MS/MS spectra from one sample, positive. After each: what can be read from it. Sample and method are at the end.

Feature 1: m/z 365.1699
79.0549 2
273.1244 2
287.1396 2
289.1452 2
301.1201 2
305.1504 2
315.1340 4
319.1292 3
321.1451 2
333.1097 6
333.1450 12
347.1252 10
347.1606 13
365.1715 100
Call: Losses from the precursor: H2O to 347.1606, CH4O to 333.1450, C2H6O to 319.1292, C2H4O2 to 305.1504. Observed at 174 s.

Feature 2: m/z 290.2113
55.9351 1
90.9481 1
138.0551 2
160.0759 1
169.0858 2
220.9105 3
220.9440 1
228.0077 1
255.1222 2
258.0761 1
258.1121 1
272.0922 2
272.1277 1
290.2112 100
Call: Best ion formula, uncertain: C18H28NO2+. Observed at 213 s.

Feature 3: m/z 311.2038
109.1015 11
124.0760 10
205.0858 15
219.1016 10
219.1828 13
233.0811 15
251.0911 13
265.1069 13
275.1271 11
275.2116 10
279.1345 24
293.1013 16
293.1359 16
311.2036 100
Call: By mass alone: 109.1015 C8H13+. Observed at 265 s.

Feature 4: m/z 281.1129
59.0499 16 C3H7O+
89.0603 20 C4H9O2+
138.0913 8 C8H12NO+
207.0764 67 C10H11N2O3+ (C3H6O2 lost)
221.0807 8 C12H13O4+ (CH4N2O lost)
221.0924 22 C11H13N2O3+ (C2H4O2 lost)
235.0963 7
236.1283 17
249.0878 8 C12H13N2O4+ (CH4O lost)
249.1230 10
263.1274 7
263.1406 8
264.1231 9
281.1140 100 precursor
Call: C13H17N2O5+; most likely C13H16N2O5 as [M+H]+. No structure assigned. Observed at 228 s.

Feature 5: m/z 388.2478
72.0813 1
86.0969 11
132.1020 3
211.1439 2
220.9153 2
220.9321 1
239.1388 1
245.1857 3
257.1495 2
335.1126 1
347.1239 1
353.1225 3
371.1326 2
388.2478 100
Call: Best ion formula, uncertain: C23H34NO4+. Observed at 216 s.

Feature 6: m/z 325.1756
86.0970 6 C5H12N+
136.0757 18 C8H10NO+
153.1023 16 C8H13N2O+
208.1076 5
212.0908 5
218.1174 9 C13H16NO2+
250.1422 5
261.1355 7
278.1386 15 C15H20NO4+ (CH5NO lost)
279.1339 15 C14H19N2O4+ (C2H6O lost)
293.1460 5
307.1285 20
307.1651 10 C16H23N2O4+ (H2O lost)
325.1747 100 precursor
Call: Best ion formula, uncertain: C16H25N2O5+. Observed at 133 s.

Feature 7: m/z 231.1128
86.0355 11
88.0397 6 C3H6NO2+
95.0495 5 C6H7O+
144.0808 100 C10H10N+ (C3H5NO2 lost)
146.1178 10
158.0964 15 C11H12N+ (C2H3NO2 lost)
185.1667 7
188.0705 7 C11H10NO2+ (C2H5N lost)
203.1067 5
213.0657 22
214.0870 11 C13H12NO2+ (NH3 lost)
216.0258 34
222.1852 59
231.1129 58 precursor
Call: C13H15N2O2+; most likely C13H14N2O2 as [M+H]+. No structure assigned. Observed at 187 s.

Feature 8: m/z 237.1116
135.0806 16 C9H11O+
149.0961 20 C10H13O+ (C3H4O3 lost)
159.0803 14 C11H11O+ (C2H6O3 lost)
163.0753 16 C10H11O2+ (C3H6O2 lost)
177.0548 19 C10H9O3+ (C3H8O lost)
177.0910 47 C11H13O2+ (C2H4O2 lost)
191.1066 32 C12H15O2+ (CH2O2 lost)
195.1018 16 C11H15O3+ (C2H2O lost)
205.0609 27
205.0858 17 C12H13O3+ (CH4O lost)
205.0972 52
215.2182 44
219.1016 37 C13H15O3+ (H2O lost)
237.1114 100 precursor
Call: The ion is C13H17O4+. Observed at 277 s.

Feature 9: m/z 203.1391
83.0497 5 C5H7O+
86.0970 100 C5H12N+
97.1016 6 C7H13+
99.0445 3
101.0602 4 C5H9O2+
111.0444 4
125.0599 3
125.0963 11 C8H13O+ (CH6N2O2 lost)
141.0742 6
143.1179 96 C7H15N2O+ (C2H4O2 lost)
144.0809 5
146.1176 97 C7H16NO2+ (C2H3NO lost)
171.1128 11 C8H15N2O2+ (CH4O lost)
203.1401 13 precursor
Call: [M+H]+ of C9H18N2O3; a weak lead is methyl (2S)-2-[(2-aminoacetyl)amino]-4-methylpentanoate, COC(=O)C(CC(C)C)NC(=O)CN or something close to it. Class: Carboxylic acids and derivatives. Observed at 130 s.
Ranked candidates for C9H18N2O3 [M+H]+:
  methyl (2S)-2-[(2-aminoacetyl)amino]-4-methylpentanoate, COC(=O)C(CC(C)C)NC(=O)CN 0.37
  methyl (2S,3S)-2-[(2-aminoacetyl)amino]-3-methylpentanoate, CCC(C)C(NC(=O)CN)C(=O)OC 0.03
  other 0.60

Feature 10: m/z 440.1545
70.0658 34 C4H8N+
102.0554 33 C4H8NO2+
225.0940 31
348.1447 25 C18H22NO6+ (C2H4O4 lost)
362.1230 29
376.1410 33 C19H22NO7+ (CH2O2 + H2O lost)
380.1351 25 C18H22NO8+ (C2H4O2 lost)
390.1181 26 C19H20NO8+ (CH6O2 lost)
404.1355 29 C20H22NO8+ (2 H2O lost)
408.1302 44 C19H22NO9+ (CH4O lost)
422.1454 100 C20H24NO9+ (H2O lost)
422.2192 28
422.2499 74
440.1541 75 precursor
Call: Best ion formula, uncertain: C20H26NO10+. Observed at 221 s.
Ranked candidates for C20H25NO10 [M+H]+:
  CC1C(=O)OC2C(O)C34C5OC(=O)C3(OC3OC(=O)C(O)C34C(C(C)(C)C)C5N)C12O 0.13
  other 0.87

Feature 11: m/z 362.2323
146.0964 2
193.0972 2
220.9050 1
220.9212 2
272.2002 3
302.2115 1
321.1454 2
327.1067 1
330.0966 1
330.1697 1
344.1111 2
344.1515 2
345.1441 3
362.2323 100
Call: Best ion formula, uncertain: C21H32NO4+. Observed at 232 s.

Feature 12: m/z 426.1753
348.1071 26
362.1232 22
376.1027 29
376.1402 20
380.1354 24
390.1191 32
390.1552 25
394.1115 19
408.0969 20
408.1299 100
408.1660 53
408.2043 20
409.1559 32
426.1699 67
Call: Losses from the precursor: H2O to 408.1660, 2 H2O to 390.1552, C2H6O to 380.1354. Observed at 211 s.

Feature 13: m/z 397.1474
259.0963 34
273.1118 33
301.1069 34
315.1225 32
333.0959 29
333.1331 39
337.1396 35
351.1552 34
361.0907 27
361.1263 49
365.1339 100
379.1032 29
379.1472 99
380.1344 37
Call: Losses from the precursor: 2 H2O to 361.1263, CH2O2 + H2O to 333.1331. Observed at 227 s.

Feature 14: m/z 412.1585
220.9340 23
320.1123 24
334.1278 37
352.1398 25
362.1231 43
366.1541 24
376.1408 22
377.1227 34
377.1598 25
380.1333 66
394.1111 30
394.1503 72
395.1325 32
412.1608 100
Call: The ion is C19H26NO9+. Observed at 272 s.

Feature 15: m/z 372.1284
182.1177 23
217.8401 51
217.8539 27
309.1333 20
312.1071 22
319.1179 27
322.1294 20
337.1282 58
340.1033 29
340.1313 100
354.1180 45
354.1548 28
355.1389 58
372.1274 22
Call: Best ion formula, uncertain: C16H22NO9+. Observed at 249 s.

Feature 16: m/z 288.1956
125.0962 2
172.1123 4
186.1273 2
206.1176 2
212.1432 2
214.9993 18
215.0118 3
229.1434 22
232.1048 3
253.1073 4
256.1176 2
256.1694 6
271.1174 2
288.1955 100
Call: Best ion formula, uncertain: C18H26NO2+. Observed at 233 s.

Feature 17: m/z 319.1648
215.1183 5 C13H15N2O+
216.1261 3
229.1336 6 C14H17N2O+ (C3H6O3 lost)
243.1134 3
245.1285 6 C14H17N2O2+ (C3H6O2 lost)
247.1082 3
261.1237 3
261.1597 6 C15H21N2O2+ (C2H2O2 lost)
271.1082 3
275.1396 3
289.1184 20 C15H17N2O4+ (C2H6 lost)
289.1545 100 C16H21N2O3+ (CH2O lost)
303.0991 5
303.1353 11 C16H19N2O4+ (CH4 lost)
Call: Best ion formula, uncertain: C17H23N2O4+. Observed at 186 s.

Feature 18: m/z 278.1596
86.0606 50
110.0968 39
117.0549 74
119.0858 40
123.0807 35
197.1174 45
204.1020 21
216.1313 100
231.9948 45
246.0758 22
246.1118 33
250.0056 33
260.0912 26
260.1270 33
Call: The ion is C12H24NO6+. This scan alone may not settle the call. Observed at 227 s.

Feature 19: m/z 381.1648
156.0808 15 C11H10N+
202.0860 9 C12H12NO2+
216.1017 7 C13H14NO2+
220.9076 6
243.1129 21 C14H15N2O2+
244.0967 17 C14H14NO3+
261.1238 11 C14H17N2O3+
276.1232 10 C15H18NO4+
346.1283 6 C18H20NO6+ (H2O + NH3 lost)
349.1412 8 C17H21N2O6+ (CH4O lost)
363.1207 15
363.1559 24 C18H23N2O6+ (H2O lost)
364.1392 9 C18H22NO7+ (NH3 lost)
381.1658 100 precursor
Call: C18H25N2O7+; most likely C18H24N2O7 as [M+H]+. No structure assigned. Observed at 171 s.

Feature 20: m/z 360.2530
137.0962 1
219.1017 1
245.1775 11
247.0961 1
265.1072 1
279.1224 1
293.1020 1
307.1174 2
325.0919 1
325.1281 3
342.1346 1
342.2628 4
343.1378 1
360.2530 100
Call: Best ion formula, uncertain: C22H34NO3+. Observed at 258 s.

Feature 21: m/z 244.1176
115.0393 13 C5H7O3+
124.0760 31 C7H10NO+
152.0707 22 C8H10NO2+ (C3H8O3 lost)
156.1022 13 C8H14NO2+ (C3H4O3 lost)
166.0862 16 C9H12NO2+ (C2H6O3 lost)
167.0707 13 C9H11O3+ (C2H7NO2 lost)
170.0814 28 C8H12NO3+ (C3H6O2 lost)
180.1103 17
184.0967 100 C9H14NO3+ (C2H4O2 lost)
212.0915 74 C10H14NO4+ (CH4O lost)
220.9147 27
226.1073 16 C11H16NO4+ (H2O lost)
227.0913 23 C11H15O5+ (NH3 lost)
244.1177 80 precursor
Call: C11H18NO5+; most likely C11H17NO5 as [M+H]+. No structure assigned. Observed at 250 s.

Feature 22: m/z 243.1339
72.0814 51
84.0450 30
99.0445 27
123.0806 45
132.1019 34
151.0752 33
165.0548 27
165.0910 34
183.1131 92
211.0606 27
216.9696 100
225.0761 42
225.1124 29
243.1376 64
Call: Best ion formula, uncertain: C13H21ClNO+. The selected precursor is its M+1 isotope peak. Observed at 216 s.

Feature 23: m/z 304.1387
106.0865 38 C4H12NO2+
115.0394 68 C5H7O3+
130.0863 34 C6H12NO2+
158.0810 50 C7H12NO3+
182.1178 100 C10H16NO2+
220.9207 65
222.9813 81
227.0911 36 C11H15O5+ (C2H7NO2 lost)
241.1068 36 C12H17O5+ (CH5NO2 lost)
244.1178 57 C11H18NO5+ (C2H4O2 lost)
260.1280 39
272.0557 79
272.1131 45 C12H18NO6+ (CH4O lost)
287.1124 42 C13H19O7+ (NH3 lost)
Call: Best ion formula, uncertain: C13H22NO7+. Observed at 273 s.

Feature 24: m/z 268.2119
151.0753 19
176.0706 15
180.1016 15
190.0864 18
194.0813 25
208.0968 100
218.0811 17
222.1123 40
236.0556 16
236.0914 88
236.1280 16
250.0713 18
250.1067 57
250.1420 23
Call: Best ion formula, uncertain: C12H30NO5+. The call may need more than this one scan. Observed at 259 s.

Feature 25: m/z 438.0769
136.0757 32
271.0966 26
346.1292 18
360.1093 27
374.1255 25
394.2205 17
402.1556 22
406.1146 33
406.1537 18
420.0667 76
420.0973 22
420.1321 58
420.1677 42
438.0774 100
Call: Losses from the precursor: H2O to 420.0667. By mass alone: 136.0757 C8H10NO+. Observed at 234 s.

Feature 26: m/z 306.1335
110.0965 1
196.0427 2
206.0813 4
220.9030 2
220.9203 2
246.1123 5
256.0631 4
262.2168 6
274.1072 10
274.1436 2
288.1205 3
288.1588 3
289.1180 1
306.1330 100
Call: The ion is C16H20NO5+. Observed at 144 s.

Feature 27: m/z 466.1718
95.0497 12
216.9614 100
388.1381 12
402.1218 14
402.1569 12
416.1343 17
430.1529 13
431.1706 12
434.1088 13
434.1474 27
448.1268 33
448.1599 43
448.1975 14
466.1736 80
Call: Losses from the precursor: CH4O to 434.1474, 2 H2O to 430.1529, CH2O2 + H2O to 402.1569. By mass alone: 95.0497 C6H7O+. Observed at 272 s.

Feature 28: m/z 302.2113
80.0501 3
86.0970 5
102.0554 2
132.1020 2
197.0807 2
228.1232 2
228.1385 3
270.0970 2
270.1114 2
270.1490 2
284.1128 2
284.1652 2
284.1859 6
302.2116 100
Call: By mass alone: 132.1020 C6H14NO2+, 102.0554 C4H8NO2+, 86.0970 C5H12N+, 80.0501 C5H6N+. Observed at 171 s.

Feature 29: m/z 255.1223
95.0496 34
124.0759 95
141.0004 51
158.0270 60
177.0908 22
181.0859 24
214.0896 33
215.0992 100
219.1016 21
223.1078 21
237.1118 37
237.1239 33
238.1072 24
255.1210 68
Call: Losses from the precursor: H2O to 237.1118, 2 H2O to 219.1016. By mass alone: 124.0759 C7H10NO+, 95.0496 C6H7O+. Observed at 221 s.

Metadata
Source given for the study: environmental samples
Preparation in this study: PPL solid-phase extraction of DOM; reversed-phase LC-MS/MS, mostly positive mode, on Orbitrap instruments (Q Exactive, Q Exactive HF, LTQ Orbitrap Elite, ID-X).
Extract: PPL solid-phase extraction
Method: laboratory 8
Material: algae extract 15% in marine DOM
Dataset: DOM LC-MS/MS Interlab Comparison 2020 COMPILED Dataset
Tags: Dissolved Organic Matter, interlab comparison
